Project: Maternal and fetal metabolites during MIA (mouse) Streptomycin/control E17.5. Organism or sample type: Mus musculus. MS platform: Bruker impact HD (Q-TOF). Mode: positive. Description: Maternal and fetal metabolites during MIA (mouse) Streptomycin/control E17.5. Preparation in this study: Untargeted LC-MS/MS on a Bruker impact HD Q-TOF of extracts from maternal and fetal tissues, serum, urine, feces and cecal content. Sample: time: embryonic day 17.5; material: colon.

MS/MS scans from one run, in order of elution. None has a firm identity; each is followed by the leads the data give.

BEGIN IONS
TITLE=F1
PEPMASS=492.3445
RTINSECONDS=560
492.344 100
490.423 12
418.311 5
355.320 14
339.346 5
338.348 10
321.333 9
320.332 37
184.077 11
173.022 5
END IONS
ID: Tentative composition C25H51NO6P+.
Peaks: 173.022 C3H10O6P+; 184.077 C12H10NO+; 320.332 C22H42N+; 418.311 C22H45NO4P+ loss of C3H6O2; 492.344 C25H51NO6P+ (precursor)

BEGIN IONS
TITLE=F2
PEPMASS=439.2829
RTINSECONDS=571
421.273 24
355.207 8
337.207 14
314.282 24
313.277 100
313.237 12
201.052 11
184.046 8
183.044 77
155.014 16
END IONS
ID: [M+H]+ of C21H43O7P; a weak lead is CCCCCCCCCCCCCCCC(=O)OCC(O)COP(=O)(O)OCC or something close to it. Class: Glycerophospholipids.
Peaks: 183.044 C5H12O5P+; 201.052 C5H14O6P+; 313.237 C18H33O4+; 313.277 C19H37O3+; 355.207 C19H32O4P+ loss of C2H12O3; 421.273 C21H42O6P+ loss of H2O
Ranked candidates for C21H43O7P [M+H]+: CCCCCCCCCCCCCCCC(=O)OCC(O)COP(=O)(O)OCC: 56%; CCCCCCCCCCCCCCCC(=O)OCC(O)COP(=O)(OC)OC: 9%; none of these: 35%

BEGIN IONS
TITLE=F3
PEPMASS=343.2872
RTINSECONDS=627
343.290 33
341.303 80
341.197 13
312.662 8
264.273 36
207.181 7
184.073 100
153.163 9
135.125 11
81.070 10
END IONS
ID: By mass alone: 81.070 C6H9+.

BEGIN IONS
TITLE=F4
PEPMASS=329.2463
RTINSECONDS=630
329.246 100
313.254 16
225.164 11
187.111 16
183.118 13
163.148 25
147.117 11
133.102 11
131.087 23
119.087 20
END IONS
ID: The ion is C20H34NaO2+. Another ion of the same compound would help confirm this.

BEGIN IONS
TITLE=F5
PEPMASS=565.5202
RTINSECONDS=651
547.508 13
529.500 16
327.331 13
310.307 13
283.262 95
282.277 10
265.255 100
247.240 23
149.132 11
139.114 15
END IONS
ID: The ion is C36H69O4+. This scan alone may not settle the call.

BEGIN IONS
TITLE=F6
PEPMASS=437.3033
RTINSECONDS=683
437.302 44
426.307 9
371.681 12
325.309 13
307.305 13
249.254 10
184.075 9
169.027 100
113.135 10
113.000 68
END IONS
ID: Tentative formulas, best first: C22H46O6P+, score 0.27.

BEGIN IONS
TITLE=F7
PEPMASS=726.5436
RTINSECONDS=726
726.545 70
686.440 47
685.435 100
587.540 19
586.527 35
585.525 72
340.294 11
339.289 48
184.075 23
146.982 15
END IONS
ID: Tentative composition C41H77NO7P+.
